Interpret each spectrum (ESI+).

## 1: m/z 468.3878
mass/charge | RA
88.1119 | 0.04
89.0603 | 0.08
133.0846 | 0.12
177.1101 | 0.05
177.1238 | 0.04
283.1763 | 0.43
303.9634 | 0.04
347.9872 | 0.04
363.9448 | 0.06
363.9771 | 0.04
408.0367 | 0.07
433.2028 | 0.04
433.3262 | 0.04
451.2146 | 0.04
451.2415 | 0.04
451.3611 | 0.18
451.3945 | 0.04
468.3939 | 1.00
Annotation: Losses from the precursor: NH3 to 451.3611. Small ions: 89.0603 C4H9O2+, 88.1119 C5H14N+. Commonly read as 89.0603 (polyethylene glycol unit), though other structures fit. No formula scored well. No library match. Eluted at 304 s.

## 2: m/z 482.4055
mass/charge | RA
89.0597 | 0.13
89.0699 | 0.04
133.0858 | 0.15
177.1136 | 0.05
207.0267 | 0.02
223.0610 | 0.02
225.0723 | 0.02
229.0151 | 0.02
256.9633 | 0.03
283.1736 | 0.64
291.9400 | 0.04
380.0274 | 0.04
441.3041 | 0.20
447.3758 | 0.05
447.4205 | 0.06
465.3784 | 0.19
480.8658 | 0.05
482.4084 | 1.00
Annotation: Composition C25H56NO7+; not identified further. This scan alone may not settle the call. Eluted at 308 s.

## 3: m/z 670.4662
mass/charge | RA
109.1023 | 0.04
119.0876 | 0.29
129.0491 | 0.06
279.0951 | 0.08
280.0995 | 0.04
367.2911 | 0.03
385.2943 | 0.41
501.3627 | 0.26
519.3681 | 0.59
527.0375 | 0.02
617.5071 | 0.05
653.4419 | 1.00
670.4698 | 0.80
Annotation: Ion formula probably C40H64NO7+. Eluted at 311 s.
Assigned peaks: 385.2943 C22H41O5+ | 519.3681 C31H51O6+ loss of C9H13NO | 653.4419 C40H61O7+ loss of NH3 | 670.4698 C40H64NO7+ precursor

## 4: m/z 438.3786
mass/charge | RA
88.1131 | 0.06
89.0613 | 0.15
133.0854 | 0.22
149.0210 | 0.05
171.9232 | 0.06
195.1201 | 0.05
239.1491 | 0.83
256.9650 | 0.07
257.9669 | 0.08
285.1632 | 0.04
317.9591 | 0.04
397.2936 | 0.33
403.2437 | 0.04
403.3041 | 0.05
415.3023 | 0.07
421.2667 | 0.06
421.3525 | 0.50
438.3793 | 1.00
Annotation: Ion C23H52NO6+, likely [M+NH4]+ of C23H48O6; structure open. This scan alone may not settle the call. Eluted at 318 s.
Assigned peaks: 239.1491 C10H23O6+ loss of C13H29N | 421.3525 C23H49O6+ loss of NH3 | 438.3793 C23H52NO6+ precursor
Ranked candidates for C23H48O6 [M+NH4]+: 7% 2-[2-[2-[2-(2-tridecoxyethoxy)ethoxy]ethoxy]ethoxy]ethanol, CCCCCCCCCCCCCOCCOCCOCCOCCOCCO | 4% CCCCCCCCCCCC(C)OCCOCCOCCOCCOCCO (in silico) | 89% other

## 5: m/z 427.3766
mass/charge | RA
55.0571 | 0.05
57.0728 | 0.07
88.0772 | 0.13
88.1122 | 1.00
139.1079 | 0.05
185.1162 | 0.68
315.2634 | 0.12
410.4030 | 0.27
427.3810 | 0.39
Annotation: Ion formula probably C26H51O4+. This scan alone may not settle the call. Eluted at 323 s.

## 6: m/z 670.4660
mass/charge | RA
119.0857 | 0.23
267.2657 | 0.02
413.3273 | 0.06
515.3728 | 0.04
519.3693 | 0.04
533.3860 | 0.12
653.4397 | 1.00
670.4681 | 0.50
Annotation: Ion C40H64NO7+, likely [M+NH4]+ of C40H60O7; structure open. Eluted at 326 s.
Assigned peaks: 119.0857 C9H11+ | 413.3273 C24H45O5+ | 519.3693 C31H51O6+ loss of C9H13NO | 533.3860 C32H53O6+ loss of C8H11NO | 653.4397 C40H61O7+ loss of NH3 | 670.4681 C40H64NO7+ precursor
Ranked candidates for C40H60O7 [M+NH4]+: 30% CCCCCCCCCCCCCCCCCC(=O)OCC(O)C1OC(c2ccc(C)cc2)OC2COC(c3ccc(C)cc3)OC21 | 3% CCCCCCCCCCCCCCCCCC(=O)OCC(O)C1OC(c2ccc(C)c(C)c2)OC2COC(c3ccccc3)OC21 (in silico) | 3% CCCCCCCCCCCCCCCC(=O)OCC(O)C1OC(c2ccc(CC)cc2)OC2COC(c3ccc(CC)cc3)OC21 (in silico) | 64% other

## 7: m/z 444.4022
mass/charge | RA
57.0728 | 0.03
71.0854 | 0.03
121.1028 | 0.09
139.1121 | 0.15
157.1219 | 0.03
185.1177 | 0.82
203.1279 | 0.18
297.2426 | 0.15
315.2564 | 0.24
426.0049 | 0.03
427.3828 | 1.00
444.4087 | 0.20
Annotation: Ion formula probably C26H54NO4+. Another ion of the same compound would help confirm this. Much of the strong signal is not assigned to this ion. Eluted at 332 s.

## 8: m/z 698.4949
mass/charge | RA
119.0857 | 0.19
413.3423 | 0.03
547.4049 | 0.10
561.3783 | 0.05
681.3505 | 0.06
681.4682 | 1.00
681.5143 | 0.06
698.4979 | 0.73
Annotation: Losses from the precursor: NH3 to 681.4682. Small ions: 119.0857 C9H11+. No formula scored well. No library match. Eluted at 371 s.

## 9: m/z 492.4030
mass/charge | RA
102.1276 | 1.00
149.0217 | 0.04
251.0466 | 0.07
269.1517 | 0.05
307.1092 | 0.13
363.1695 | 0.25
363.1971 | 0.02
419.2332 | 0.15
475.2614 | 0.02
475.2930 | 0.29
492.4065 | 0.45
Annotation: Ion formula probably C30H54NO4+. This spectrum alone may not be enough to confirm it. Eluted at 408 s.

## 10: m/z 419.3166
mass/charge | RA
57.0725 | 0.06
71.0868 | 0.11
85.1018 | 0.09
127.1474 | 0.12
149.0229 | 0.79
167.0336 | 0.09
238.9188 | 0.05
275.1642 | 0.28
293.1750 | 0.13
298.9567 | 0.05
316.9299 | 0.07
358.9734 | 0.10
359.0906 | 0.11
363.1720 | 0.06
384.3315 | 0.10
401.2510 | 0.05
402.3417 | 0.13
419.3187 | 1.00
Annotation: Ion C26H43O4+, likely [M+H]+ of C26H42O4; structure open. Eluted at 414 s.
Assigned peaks: 85.1018 C6H13+ | 127.1474 C9H19+ | 149.0229 C8H5O3+ | 167.0336 C8H7O4+ | 275.1642 C17H23O3+ loss of C9H20O | 293.1750 C17H25O4+ loss of C9H18 | 419.3187 C26H43O4+ precursor
Ranked candidates for C26H42O4 [M+H]+: 26% Diisononyl phthalate, CC(C)CCCCCCOC(=O)c1ccccc1C(=O)OCCCCCCC(C)C | 6% bis(3,4,5-trimethylhexyl) benzene-1,2-dicarboxylate, CC(C)C(C)C(C)CCOC(=O)c1ccccc1C(=O)OCCC(C)C(C)C(C)C | 5% Dinonyl phthalate, CCCCCCCCCOC(=O)c1ccccc1C(=O)OCCCCCCCCC | 5% Bis(3,5,5-trimethylhexyl) phthalate, CC(CCOC(=O)c1ccccc1C(=O)OCCC(C)CC(C)(C)C)CC(C)(C)C | 58% other

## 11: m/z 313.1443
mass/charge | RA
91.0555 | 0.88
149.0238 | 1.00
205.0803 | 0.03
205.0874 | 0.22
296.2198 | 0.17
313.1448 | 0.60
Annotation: [M+H]+ of C19H20O4; probably Benzyl butyl phthalate, CCCCOC(=O)c1ccccc1C(=O)OCc1ccccc1 or a near isomer. This scan alone may not settle the call. Eluted at 415 s.
Assigned peaks: 149.0238 C8H5O3+ loss of C11H16O | 205.0874 C12H13O3+ loss of C7H8O | 313.1448 C19H21O4+ precursor
Ranked candidates for C19H20O4 [M+H]+: 73% Benzyl butyl phthalate, CCCCOC(=O)c1ccccc1C(=O)OCc1ccccc1 | 27% other

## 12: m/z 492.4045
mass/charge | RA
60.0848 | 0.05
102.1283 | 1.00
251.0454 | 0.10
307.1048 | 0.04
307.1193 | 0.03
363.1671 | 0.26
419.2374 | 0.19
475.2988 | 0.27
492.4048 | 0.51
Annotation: Small ions: 102.1283 C6H16N+. Formula candidates: C30H54NO4+ (31% of fragment height). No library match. Eluted at 459 s.

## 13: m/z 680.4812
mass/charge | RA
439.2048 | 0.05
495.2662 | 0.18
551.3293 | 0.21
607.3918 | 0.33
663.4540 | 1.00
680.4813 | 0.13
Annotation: [M+NH4]+ of C42H63O4P; probably Tris(2,4-di-tert-butylphenyl)phosphate, CC(C)(C)c1ccc(OP(=O)(Oc2ccc(C(C)(C)C)cc2C(C)(C)C)Oc2ccc(C(C)(C)C)cc2C(C)(C)C)c(C(C)(C)C)c1 or a near isomer. Eluted at 467 s.
Assigned peaks: 439.2048 C26H32O4P+ | 495.2662 C30H40O4P+ loss of C12H27N | 551.3293 C34H48O4P+ loss of C8H19N | 607.3918 C38H56O4P+ loss of C4H11N | 663.4540 C42H64O4P+ loss of NH3 | 680.4813 C42H67NO4P+ precursor
Ranked candidates for C42H63O4P [M+NH4]+: 36% Tris(2,4-di-tert-butylphenyl)phosphate, CC(C)(C)c1ccc(OP(=O)(Oc2ccc(C(C)(C)C)cc2C(C)(C)C)Oc2ccc(C(C)(C)C)cc2C(C)(C)C)c(C(C)(C)C)c1 | 4% tris(3,5-ditert-butylphenyl) phosphate, CC(C)(C)c1cc(OP(=O)(Oc2cc(C(C)(C)C)cc(C(C)(C)C)c2)Oc2cc(C(C)(C)C)cc(C(C)(C)C)c2)cc(C(C)(C)C)c1 | 60% other

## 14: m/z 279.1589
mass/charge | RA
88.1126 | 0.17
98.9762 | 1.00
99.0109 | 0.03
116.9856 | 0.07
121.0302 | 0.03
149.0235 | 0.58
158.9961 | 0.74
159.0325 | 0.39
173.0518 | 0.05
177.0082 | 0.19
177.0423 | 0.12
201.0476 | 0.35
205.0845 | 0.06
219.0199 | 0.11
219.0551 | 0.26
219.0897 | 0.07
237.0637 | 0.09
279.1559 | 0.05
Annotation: Likely calcium adduct ion: CaC10H27N2O4+. Eluted at 471 s.

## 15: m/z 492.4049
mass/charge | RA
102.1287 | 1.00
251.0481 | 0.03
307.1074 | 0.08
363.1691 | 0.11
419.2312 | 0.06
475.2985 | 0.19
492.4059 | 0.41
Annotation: Small ions: 102.1287 C6H16N+. Formula candidates: C30H54NO4+ (45% of fragment height). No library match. Eluted at 472 s.

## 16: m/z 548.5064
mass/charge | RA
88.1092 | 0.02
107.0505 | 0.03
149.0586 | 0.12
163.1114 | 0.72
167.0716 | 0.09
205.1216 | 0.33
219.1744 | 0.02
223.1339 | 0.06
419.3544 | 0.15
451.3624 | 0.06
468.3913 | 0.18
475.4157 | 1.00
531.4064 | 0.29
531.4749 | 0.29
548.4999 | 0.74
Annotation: Small ions: 167.0716 C9H11O3+. Formula candidates: C35H66NO3+ (53% of fragment height). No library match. Eluted at 480 s.

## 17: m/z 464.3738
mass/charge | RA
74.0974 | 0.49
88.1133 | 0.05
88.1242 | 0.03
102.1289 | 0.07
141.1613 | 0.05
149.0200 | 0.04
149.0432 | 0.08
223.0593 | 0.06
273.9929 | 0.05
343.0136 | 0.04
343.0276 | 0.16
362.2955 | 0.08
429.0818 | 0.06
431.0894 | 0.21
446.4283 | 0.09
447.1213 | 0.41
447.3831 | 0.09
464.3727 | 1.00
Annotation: Small ions: 102.1289 C6H16N+, 74.0974 C4H12N+. No formula scored well. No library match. Eluted at 488 s.

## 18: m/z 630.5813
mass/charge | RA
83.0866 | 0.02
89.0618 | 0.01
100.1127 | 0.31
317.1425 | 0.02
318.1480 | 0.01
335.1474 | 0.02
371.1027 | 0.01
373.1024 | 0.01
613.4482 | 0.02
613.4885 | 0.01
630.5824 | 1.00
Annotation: A weak lead: Cer 39:1;O2, C39H77NO3, [M+Na]+. Another ion of the same compound would help confirm this. Eluted at 492 s.
Assigned peaks: 83.0866 C6H11+ | 100.1127 C6H14N+ | 630.5824 C39H77NNaO3+ precursor

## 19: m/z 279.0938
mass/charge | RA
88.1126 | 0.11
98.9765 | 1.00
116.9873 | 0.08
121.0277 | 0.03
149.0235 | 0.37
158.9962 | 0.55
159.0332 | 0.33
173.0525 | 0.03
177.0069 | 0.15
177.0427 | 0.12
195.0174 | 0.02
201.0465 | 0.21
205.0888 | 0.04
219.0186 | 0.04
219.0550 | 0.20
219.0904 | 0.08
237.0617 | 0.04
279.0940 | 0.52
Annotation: Composition C18H16OP+; not identified further. Much of the strong signal is not assigned to this ion. Eluted at 520 s.

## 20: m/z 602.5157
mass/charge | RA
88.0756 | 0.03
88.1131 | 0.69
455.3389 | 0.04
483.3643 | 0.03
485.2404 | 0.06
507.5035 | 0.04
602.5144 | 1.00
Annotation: Small ions: 88.1131 C5H14N+. Formula candidates: C38H68NO4+ (66% of fragment height). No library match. Eluted at 521 s.

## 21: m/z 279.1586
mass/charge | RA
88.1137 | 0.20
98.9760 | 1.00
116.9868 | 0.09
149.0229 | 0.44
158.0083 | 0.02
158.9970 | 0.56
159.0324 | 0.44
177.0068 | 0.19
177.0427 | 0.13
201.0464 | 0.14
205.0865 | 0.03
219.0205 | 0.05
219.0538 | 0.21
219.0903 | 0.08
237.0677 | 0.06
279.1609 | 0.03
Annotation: Likely calcium adduct ion: CaC10H27N2O4+. Eluted at 667 s.

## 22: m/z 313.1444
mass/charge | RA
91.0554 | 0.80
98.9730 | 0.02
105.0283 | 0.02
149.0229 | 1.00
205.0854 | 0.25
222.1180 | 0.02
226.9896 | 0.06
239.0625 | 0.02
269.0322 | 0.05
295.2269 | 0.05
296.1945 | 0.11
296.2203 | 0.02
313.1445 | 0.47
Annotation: [M+H]+ of C19H20O4; probably Benzyl butyl phthalate, CCCCOC(=O)c1ccccc1C(=O)OCc1ccccc1 or a near isomer. This scan alone may not settle the call. Eluted at 684 s.
Assigned peaks: 91.0554 C7H7+ | 149.0229 C8H5O3+ loss of C11H16O | 205.0854 C12H13O3+ loss of C7H8O | 313.1445 C19H21O4+ precursor
Ranked candidates for C19H20O4 [M+H]+: 78% Benzyl butyl phthalate, CCCCOC(=O)c1ccccc1C(=O)OCc1ccccc1 | 22% other

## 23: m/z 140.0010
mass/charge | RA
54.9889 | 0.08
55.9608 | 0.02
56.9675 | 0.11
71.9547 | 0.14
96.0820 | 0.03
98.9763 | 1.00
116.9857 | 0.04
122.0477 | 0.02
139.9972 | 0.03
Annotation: Reads as inorganic or metal-containing ion. Eluted at 1083 s.

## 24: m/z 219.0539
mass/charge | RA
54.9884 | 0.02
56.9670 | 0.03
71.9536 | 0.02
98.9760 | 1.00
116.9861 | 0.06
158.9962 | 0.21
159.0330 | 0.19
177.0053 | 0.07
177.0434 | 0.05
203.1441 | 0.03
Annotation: Reads as metal adduct ion. Eluted at 1099 s.

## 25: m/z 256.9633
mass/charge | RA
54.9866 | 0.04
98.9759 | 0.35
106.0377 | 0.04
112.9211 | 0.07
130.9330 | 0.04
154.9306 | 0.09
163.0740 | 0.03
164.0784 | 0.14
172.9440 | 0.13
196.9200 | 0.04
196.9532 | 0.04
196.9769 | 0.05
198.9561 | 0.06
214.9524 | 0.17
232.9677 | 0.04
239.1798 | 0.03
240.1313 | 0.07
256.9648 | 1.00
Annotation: Reads as inorganic or metal-containing ion. Eluted at 1099 s.

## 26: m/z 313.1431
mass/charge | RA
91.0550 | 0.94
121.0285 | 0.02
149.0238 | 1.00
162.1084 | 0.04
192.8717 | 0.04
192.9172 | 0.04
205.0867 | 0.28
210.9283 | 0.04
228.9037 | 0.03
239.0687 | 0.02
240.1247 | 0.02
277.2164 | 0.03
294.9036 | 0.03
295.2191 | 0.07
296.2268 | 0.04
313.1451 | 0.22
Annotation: Formula candidates: C19H21O4+ (50% of fragment height). If right, neutral C19H20O4, [M+H]+. Under C19H21O4+: peaks explained: 205.0867 C12H13O3+, 149.0238 C8H5O3+, 91.0550 C7H7+. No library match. Eluted at 1109 s.

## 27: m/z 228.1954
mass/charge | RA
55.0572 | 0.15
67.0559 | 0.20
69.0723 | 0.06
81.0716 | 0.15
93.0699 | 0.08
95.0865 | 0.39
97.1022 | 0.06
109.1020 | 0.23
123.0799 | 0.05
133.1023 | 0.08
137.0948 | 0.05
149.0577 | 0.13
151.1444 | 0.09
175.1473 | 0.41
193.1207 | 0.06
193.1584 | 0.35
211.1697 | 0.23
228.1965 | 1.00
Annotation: Composition C13H26NO2+; not identified further. Eluted at 1116 s.

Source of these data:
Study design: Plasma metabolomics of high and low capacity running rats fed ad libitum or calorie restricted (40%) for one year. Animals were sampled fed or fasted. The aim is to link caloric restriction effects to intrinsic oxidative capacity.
Run type: standard
Method: reversed phase LC-QTOF
Material: lipid standards
Study: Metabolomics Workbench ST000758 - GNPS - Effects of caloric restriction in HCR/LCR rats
